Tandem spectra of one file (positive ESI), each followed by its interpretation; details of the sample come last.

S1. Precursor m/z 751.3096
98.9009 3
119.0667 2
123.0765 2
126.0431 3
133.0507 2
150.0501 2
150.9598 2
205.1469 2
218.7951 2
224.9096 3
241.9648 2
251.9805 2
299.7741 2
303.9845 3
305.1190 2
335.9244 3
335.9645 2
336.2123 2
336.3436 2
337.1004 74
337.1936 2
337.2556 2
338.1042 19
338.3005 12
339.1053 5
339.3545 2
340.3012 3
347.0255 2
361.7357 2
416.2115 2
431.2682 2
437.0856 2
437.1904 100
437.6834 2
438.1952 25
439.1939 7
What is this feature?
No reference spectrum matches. No formula scored well. Retention time: 5.3 min.

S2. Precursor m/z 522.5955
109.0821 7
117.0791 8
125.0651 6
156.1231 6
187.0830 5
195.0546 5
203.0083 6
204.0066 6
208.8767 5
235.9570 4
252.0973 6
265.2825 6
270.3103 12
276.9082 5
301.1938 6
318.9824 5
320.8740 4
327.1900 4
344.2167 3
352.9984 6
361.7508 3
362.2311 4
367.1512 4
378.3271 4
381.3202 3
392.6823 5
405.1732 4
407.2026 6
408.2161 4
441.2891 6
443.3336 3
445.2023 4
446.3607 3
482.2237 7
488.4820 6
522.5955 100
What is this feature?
Tentative composition C36H76N+. Retention time: 6.2 min.

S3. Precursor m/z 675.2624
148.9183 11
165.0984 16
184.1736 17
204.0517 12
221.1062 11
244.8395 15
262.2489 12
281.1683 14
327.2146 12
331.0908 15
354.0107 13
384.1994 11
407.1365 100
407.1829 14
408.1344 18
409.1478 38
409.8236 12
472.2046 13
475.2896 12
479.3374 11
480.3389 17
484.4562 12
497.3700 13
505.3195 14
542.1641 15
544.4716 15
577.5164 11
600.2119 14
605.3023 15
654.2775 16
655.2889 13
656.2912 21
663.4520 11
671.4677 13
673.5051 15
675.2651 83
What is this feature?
Tentative composition C32H44NaO14+. Retention time: 7.0 min.

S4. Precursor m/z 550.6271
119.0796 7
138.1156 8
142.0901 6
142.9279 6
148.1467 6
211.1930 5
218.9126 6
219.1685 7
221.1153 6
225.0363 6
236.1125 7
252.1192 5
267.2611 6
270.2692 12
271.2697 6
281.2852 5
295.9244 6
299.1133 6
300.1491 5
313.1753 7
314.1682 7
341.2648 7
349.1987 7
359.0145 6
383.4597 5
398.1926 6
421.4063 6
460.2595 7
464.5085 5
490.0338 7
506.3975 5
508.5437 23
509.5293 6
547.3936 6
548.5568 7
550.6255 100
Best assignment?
Tentative composition C38H80N+. This scan alone may not settle the call. Retention time: 7.1 min.

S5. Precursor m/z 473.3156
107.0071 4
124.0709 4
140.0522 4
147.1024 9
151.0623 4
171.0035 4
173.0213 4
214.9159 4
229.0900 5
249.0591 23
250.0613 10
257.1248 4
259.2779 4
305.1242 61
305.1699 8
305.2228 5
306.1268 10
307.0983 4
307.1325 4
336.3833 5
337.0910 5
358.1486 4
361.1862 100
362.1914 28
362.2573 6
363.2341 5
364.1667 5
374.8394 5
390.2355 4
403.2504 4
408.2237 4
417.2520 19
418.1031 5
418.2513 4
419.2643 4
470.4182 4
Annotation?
Tentative composition C31H41N2O2+. Some main peaks are unassigned, so the spectrum may be mixed. Retention time: 7.3 min.

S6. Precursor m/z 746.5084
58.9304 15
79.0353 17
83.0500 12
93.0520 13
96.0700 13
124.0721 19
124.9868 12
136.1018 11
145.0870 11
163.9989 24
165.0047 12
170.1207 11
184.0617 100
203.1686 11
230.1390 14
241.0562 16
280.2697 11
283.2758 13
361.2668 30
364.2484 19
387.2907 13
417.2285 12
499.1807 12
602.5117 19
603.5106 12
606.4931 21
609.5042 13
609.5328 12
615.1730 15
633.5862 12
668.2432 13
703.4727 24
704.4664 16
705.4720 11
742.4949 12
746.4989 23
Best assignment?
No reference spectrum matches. No formula scored well. Low-mass fragments fit 83.0500 C5H7O+. Retention time: 7.5 min.

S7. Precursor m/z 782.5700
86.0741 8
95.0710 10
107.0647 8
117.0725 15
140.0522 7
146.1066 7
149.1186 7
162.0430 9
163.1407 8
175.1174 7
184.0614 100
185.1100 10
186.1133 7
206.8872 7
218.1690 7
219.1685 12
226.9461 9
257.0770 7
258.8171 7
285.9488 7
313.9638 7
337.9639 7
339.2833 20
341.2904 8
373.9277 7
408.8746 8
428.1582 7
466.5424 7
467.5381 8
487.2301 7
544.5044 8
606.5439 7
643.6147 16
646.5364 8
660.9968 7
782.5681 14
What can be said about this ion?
Tentative composition C44H81NO8P+. Confidence 0.60. Retention time: 7.7 min.
Peak assignments: 782.5681 precursor; 606.5439 C38H72NO4+; 257.0770 C8H18O7P+; 186.1133 C9H16NO3+; 184.0614 C8H10NO4+

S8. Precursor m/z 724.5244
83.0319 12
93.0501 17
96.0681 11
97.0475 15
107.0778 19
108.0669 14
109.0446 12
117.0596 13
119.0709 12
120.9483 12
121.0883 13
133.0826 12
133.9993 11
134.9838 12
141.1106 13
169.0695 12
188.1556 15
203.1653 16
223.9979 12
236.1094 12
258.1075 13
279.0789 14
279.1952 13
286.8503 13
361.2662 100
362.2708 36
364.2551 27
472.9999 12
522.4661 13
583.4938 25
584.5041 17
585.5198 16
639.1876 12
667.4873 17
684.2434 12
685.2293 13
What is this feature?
Tentative composition C41H75NO7P+. Retention time: 7.7 min.

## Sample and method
Species: Homo sapiens
Instrument: maXis
Run details: material: mouth rinse; method: C18 reversed-phase, positive ESI, maXis qTOF
Data set: Cross Sectional CF Sputum Samples
MassIVE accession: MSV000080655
